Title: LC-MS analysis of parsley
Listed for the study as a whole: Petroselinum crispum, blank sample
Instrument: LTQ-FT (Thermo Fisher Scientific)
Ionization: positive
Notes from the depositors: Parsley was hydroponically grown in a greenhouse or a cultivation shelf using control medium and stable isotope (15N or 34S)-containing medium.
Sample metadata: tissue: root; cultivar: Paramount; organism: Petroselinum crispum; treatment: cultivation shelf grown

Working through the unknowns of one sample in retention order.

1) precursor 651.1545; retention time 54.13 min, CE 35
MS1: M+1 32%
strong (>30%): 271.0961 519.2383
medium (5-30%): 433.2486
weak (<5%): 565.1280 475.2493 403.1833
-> Composition C29H31O17+; not identified further. This scan alone may not settle the call.
Peak formulas, by exact mass: 271.0961: C16H15O4+

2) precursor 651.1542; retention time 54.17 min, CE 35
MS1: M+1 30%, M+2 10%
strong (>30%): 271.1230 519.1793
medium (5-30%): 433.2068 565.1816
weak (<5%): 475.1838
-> Composition C29H31O17+; not identified further. This scan alone may not settle the call. Much of the strong signal is not assigned to this ion.

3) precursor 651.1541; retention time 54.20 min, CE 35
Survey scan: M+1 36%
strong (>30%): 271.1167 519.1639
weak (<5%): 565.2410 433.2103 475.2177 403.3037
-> Composition C29H31O17+; not identified further. This scan alone may not settle the call.
Peak formulas, by exact mass: 271.1167: C13H19O6+

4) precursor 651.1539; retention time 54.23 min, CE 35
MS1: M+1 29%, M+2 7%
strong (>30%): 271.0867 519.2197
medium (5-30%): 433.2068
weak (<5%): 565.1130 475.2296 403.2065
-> Composition C29H31O17+; not identified further. This scan alone may not settle the call. Much of the strong signal is not assigned to this ion.

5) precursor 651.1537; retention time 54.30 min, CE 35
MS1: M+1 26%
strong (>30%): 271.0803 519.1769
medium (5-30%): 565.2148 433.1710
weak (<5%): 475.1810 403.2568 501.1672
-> Composition C29H31O17+; not identified further. This scan alone may not settle the call.
Peak formulas, by exact mass: 271.0803: C12H15O7+

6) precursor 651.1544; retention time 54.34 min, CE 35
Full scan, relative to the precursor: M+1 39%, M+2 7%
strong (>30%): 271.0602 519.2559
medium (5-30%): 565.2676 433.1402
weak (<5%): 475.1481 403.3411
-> Composition C29H31O17+; not identified further. This scan alone may not settle the call.
Peak formulas, by exact mass: 271.0602: C15H11O5+

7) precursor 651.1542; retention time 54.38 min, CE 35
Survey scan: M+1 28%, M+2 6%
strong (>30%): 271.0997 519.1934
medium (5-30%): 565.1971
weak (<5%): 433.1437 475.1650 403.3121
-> Composition C29H31O17+; not identified further. This scan alone may not settle the call.

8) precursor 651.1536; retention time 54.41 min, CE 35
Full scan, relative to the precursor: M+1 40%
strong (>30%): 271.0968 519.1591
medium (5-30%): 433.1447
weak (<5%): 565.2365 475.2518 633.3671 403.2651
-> Composition C29H31O17+; not identified further. This scan alone may not settle the call.
Peak formulas, by exact mass: 271.0968: C16H15O4+
